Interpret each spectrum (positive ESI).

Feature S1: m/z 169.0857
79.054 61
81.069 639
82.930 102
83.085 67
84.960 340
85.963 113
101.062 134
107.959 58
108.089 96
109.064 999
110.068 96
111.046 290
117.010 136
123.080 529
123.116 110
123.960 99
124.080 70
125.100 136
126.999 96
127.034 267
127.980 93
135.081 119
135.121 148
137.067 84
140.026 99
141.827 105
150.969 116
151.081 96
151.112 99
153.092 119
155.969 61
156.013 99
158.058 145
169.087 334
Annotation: Ion C9H13O3+, likely [M+H]+ of C9H12O3; structure open. It comes off at 18 s.

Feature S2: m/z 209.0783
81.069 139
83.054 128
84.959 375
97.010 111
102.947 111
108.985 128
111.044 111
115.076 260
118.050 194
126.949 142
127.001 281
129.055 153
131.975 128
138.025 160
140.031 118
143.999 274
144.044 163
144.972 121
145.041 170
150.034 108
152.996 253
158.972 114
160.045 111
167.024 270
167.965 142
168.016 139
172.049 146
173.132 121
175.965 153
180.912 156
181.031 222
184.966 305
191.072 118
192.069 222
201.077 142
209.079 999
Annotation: Best ion formula, uncertain: C9H14NaO4+. A better scan would help confirm this. Some main peaks are unassigned, so the spectrum may be mixed. It comes off at 18 s.

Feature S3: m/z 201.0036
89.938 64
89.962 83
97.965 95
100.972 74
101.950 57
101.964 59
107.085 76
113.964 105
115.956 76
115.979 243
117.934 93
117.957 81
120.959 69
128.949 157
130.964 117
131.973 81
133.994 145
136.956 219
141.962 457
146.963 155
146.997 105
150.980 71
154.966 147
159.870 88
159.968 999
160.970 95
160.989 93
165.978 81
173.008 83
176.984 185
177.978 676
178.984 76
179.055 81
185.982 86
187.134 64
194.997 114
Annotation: Reads as inorganic or metal-containing ion. (p = 0.65). It comes off at 27 s.

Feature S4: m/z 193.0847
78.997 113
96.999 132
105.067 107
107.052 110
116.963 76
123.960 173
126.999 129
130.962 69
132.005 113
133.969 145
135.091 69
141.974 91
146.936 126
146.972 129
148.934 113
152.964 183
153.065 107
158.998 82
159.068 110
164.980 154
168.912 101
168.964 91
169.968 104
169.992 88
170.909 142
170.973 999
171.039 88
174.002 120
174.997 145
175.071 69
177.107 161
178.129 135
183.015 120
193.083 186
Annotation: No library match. No confident formula. Small ions: 135.091 C8H11N2+. It comes off at 34 s.

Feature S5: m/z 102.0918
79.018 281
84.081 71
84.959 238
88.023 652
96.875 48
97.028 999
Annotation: Best ion formula, uncertain: C5H12NO+. Possibly formed in the source. Some main peaks are unassigned, so the spectrum may be mixed. It comes off at 41 s.

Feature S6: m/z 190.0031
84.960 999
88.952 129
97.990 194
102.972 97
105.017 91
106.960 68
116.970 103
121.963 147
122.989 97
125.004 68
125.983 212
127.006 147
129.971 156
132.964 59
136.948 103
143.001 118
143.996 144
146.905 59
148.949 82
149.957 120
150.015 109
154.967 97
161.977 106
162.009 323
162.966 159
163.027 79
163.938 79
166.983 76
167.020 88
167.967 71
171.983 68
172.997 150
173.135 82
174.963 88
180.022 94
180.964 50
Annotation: Reads as inorganic or metal-containing ion. (p = 0.65). It comes off at 69 s.

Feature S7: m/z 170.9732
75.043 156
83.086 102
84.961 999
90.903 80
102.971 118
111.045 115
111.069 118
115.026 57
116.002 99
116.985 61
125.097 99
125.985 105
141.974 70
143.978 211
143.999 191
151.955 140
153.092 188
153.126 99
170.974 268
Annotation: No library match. No confident formula. It comes off at 75 s.

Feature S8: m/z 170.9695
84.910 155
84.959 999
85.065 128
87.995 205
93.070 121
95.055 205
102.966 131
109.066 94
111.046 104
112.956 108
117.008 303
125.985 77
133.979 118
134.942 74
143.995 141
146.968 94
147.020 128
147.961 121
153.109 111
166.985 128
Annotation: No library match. No confident formula. It comes off at 95 s.

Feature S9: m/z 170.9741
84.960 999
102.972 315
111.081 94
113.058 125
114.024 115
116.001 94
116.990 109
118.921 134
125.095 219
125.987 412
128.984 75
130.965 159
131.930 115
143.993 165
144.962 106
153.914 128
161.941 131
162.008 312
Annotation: Reads as inorganic or metal-containing ion. (p = 0.65). It comes off at 102 s.

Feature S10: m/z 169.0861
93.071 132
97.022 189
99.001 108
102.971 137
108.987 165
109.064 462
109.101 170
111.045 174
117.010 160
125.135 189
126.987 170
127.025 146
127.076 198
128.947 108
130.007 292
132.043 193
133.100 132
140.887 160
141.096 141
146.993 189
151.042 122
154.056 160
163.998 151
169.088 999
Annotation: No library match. No confident formula. Losses from the precursor: C2H2O to 127.076, C2H4O2 to 109.064. Small ions: 127.076 C7H11O2+, 111.045 C6H7O2+, 109.101 C8H13+, 93.071 C7H9+. It comes off at 129 s.

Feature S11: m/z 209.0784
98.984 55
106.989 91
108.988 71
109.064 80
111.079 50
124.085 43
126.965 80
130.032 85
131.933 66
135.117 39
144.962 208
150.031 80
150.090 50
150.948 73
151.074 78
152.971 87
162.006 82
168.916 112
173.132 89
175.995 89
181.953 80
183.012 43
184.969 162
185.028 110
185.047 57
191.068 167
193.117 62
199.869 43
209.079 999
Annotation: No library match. No confident formula. Losses from the precursor: H2O to 191.068. It comes off at 153 s.

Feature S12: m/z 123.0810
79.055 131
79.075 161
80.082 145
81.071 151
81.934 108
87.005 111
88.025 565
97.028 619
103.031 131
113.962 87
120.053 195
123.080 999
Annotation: Best ion formula, uncertain: C8H11O+. This spectrum alone may not be enough to confirm it. Some main peaks are unassigned, so the spectrum may be mixed. It comes off at 159 s.

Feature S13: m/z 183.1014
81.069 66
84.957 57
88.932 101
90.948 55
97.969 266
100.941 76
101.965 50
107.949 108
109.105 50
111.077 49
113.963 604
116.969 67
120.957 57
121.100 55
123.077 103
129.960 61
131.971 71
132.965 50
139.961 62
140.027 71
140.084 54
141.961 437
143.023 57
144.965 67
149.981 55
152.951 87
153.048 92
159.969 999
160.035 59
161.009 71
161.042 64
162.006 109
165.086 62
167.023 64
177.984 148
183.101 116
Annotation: Best ion formula, uncertain: C10H15O3+. Some main peaks are unassigned, so the spectrum may be mixed. It comes off at 168 s.

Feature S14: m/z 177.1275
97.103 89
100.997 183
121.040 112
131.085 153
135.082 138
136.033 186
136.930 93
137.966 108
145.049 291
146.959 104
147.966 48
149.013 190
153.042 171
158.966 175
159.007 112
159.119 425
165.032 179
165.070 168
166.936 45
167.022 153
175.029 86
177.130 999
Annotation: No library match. No confident formula. Losses from the precursor: C2H6O to 131.085. Small ions: 131.085 C10H11+. It comes off at 228 s.

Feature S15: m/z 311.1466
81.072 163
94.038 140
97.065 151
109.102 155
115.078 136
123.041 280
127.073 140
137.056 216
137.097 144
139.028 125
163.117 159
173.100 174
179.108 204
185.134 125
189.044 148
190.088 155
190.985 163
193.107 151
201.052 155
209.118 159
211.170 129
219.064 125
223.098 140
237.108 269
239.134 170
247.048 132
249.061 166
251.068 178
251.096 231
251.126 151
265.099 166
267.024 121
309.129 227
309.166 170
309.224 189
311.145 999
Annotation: Best ion formula, uncertain: C14H24NaO6+. This spectrum alone may not be enough to confirm it. Some main peaks are unassigned, so the spectrum may be mixed. It comes off at 260 s.

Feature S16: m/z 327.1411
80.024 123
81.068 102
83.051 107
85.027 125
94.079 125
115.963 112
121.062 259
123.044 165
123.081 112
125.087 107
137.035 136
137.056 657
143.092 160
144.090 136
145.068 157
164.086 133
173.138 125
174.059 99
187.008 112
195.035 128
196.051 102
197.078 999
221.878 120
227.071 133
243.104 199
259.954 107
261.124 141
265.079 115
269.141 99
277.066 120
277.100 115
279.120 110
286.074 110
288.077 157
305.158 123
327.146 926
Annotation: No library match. No confident formula. Small ions: 143.092 C5H11N4O+, 123.081 C8H11O+, 123.044 C7H7O2+, 80.024 C3H2N3+. It comes off at 293 s.

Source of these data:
Instrument: maXis 4G
Run type: blank
Title: Nobel twin study blood plasma
